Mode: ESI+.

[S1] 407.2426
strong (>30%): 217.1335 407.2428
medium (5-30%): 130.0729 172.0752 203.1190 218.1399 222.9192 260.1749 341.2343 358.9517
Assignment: [M+H]+ of C24H30N4O2, probably O=c1cccc2n1CC1CC2CN(CCN2CC3CC(C2)c2cccc(=O)n2C3)C1. Confidence 0.71. It comes off at 2.9 min.
Ranked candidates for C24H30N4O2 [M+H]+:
  O=c1cccc2n1CC1CC2CN(CCN2CC3CC(C2)c2cccc(=O)n2C3)C1, p=71%
  something else, p=29%
Peak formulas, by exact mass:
  172.0752: C11H10NO+
  203.1190: C12H15N2O+ from *CN1CC2CC(C1)c1cccc(=O)n1C2
  217.1335: C13H17N2O+ from *CCN1CC2CC(C1)c1cccc(=O)n1C2
  260.1749: C15H22N3O+ (loss of C9H9NO)
  341.2343: C20H29N4O+ (loss of C4H2O)
  407.2428: C24H31N4O2+ precursor

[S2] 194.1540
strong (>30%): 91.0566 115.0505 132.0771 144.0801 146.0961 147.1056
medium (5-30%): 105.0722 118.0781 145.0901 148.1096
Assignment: C12H20NO+; most likely C12H19NO as [M+H]+. No structure assigned. Some main peaks are unassigned, so the spectrum may be mixed. It comes off at 2.9 min.

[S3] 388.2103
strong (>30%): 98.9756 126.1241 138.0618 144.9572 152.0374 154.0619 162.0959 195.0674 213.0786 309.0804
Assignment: Tentatively Trimebutine, CCC(COC(=O)c1cc(OC)c(OC)c(OC)c1)(c1ccccc1)N(C)C (C22H29NO5, [M+H]+). Some main peaks are unassigned, so the spectrum may be mixed. It comes off at 3.1 min.

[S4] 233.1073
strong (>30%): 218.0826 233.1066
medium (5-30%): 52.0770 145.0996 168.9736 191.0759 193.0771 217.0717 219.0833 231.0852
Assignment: Best ion formula, uncertain: C16H13N2+. It comes off at 3.7 min.

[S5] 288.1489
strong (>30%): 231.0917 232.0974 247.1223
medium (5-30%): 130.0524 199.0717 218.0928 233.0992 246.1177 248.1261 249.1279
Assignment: Best ion formula, uncertain: C19H18N3+. Confidence 0.79. It comes off at 3.8 min.
Peak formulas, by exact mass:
  231.0917: C16H11N2+ (loss of C3H7N)
  247.1223: C17H15N2+ (loss of C2H3N)

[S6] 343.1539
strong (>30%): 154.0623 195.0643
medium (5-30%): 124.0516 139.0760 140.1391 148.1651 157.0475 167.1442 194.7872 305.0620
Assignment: Best ion formula, uncertain: C20H23O5+. Some main peaks are unassigned, so the spectrum may be mixed. It comes off at 3.9 min.

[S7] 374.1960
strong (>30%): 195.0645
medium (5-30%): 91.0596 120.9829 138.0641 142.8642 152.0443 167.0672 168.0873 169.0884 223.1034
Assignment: Best ion formula, uncertain: C21H28NO5+. This scan alone may not settle the call. Some main peaks are unassigned, so the spectrum may be mixed. It comes off at 4.0 min.

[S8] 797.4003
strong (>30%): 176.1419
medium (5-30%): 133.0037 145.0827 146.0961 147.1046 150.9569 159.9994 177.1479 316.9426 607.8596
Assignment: [2M+Na]+ of C22H29NO5, probably Trimebutine, CCC(COC(=O)c1cc(OC)c(OC)c(OC)c1)(c1ccccc1)N(C)C. Likely class: Benzene and substituted derivatives. Another ion of the same compound would help confirm this. Confidence 0.83. It comes off at 4.0 min.
Peak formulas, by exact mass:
  146.0961: C10H12N+

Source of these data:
Mass spectrometer: maXis
Study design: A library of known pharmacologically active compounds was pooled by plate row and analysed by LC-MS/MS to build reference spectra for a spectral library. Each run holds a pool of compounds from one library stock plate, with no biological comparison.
Dose: 10 µM
Run type: standard
Extract: methanol
Study: NIH Pharmacologically Active Library
Repository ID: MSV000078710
